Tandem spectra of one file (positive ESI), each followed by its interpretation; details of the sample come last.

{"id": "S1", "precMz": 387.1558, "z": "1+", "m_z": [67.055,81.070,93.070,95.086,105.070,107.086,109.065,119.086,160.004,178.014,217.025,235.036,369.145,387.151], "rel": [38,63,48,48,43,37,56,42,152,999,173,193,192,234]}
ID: Losses from the precursor: H2O to 369.145. Fragments with one fitting formula: 81.070 C6H9+. Observed at 2.7 min.

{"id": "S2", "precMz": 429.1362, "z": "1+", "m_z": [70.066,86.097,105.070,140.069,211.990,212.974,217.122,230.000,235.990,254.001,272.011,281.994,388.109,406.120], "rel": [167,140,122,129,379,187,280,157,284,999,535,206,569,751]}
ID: Fragments with one fitting formula: 105.070 C8H9+, 86.097 C5H12N+, 70.066 C4H8N+. Commonly read as 70.066 (proline immonium), though other structures fit. Observed at 2.7 min.

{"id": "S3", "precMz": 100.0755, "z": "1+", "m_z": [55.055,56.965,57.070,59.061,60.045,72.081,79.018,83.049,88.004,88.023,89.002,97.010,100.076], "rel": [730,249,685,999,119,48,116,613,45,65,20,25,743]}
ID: C5H10NO+; most likely C5H9NO as [M+H]+. No structure assigned. Observed at 2.5 min.
Ranked candidates for C5H9NO [M+H]+: 2-methylbut-2-enamide, CC=C(C)C(N)=O 18% | not listed 82%
Peak formulas, by exact mass: 55.055 C4H7+ (CH3NO lost) | 57.070 C4H9+ (HNCO lost) | 60.045 C2H6NO+ (C3H4 lost) | 72.081 C4H10N+ (CO lost) | 83.049 C5H7O+ (NH3 lost) | 100.076 precursor

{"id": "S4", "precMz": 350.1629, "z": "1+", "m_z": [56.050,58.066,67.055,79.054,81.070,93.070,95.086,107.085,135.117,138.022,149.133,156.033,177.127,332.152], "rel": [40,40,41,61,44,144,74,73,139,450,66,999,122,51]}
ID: Tentative formulas, best first: C15H28NO6S+, score 0.87; C17H25N3O3P+, score 0.11. The first would be C15H27NO6S as [M+H]+. Assuming C15H28NO6S+: fragments: 332.152 C15H26NO5S+, 177.127 C12H17O+, 156.033 C3H10NO4S+, 149.133 C11H17+, 138.022 C3H8NO3S+, 135.117 C10H15+, 107.085 C8H11+, 95.086 C7H11+, 93.070 C7H9+, 81.070 C6H9+, 79.054 C6H7+, 67.055 C5H7+, 56.050 C3H6N+. Observed at 2.6 min.

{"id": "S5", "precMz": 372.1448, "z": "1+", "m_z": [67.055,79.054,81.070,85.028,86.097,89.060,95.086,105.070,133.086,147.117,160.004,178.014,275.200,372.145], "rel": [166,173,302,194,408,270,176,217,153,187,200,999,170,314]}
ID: Fragments with one fitting formula: 147.117 C11H15+, 105.070 C8H9+, 95.086 C7H11+, 89.060 C4H9O2+, 86.097 C5H12N+, 85.028 C4H5O2+, 81.070 C6H9+, 79.054 C6H7+, 67.055 C5H7+. Commonly read as 89.060 (polyethylene glycol unit), 86.097 (leucine or isoleucine immonium), though other structures fit. Tentative formulas, best first: C15H27NNaO6S+, score 0.12. Observed at 2.7 min.

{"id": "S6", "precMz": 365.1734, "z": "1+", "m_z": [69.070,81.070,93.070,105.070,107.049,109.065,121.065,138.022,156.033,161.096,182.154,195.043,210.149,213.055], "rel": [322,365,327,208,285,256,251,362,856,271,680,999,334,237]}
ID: Tentative formulas, best first: C15H29N2O6S+, score 0.60. The first would be C15H28N2O6S as [M+H]+. Assuming C15H29N2O6S+: fragments: 213.055 C5H13N2O5S+, 210.149 C12H20NO2+, 182.154 C11H20NO+, 161.096 C11H13O+, 156.033 C3H10NO4S+, 138.022 C3H8NO3S+, 121.065 C8H9O+, 109.065 C7H9O+, 107.049 C7H7O+, 105.070 C8H9+, 93.070 C7H9+, 81.070 C6H9+, 69.070 C5H9+. Observed at 2.7 min.

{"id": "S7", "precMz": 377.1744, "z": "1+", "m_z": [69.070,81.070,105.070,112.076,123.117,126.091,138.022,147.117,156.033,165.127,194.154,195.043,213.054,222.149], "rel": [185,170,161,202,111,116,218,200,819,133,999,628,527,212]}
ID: Fragments with one fitting formula: 147.117 C11H15+, 126.091 C7H12NO+, 123.117 C9H15+, 112.076 C6H10NO+, 105.070 C8H9+, 81.070 C6H9+, 69.070 C5H9+. Tentative formulas, best first: C16H29N2O6S+, score 0.33. Observed at 2.6 min.

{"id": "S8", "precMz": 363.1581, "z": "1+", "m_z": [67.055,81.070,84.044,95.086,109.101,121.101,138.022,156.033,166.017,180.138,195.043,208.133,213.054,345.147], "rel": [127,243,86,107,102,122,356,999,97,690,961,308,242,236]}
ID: Losses from the precursor: H2O to 345.147. Tentative formulas, best first: C15H27N2O6S+, score 0.62. The first would be C15H26N2O6S as [M+H]+. Assuming C15H27N2O6S+: fragments: 345.147 C15H25N2O5S+, 213.054 C5H13N2O5S+, 208.133 C12H18NO2+, 180.138 C11H18NO+, 166.017 C4H8NO4S+, 156.033 C3H10NO4S+, 138.022 C3H8NO3S+, 121.101 C9H13+, 109.101 C8H13+, 95.086 C7H11+, 84.044 C4H6NO+, 81.070 C6H9+, 67.055 C5H7+. Observed at 2.5 min.

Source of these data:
Source given for the study: environmental samples
Mass spectrometer: Q Exactive
Preparation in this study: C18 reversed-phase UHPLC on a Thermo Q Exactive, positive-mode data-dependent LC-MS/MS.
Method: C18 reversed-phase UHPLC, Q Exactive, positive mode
Title: EMP 500 Metabolomics
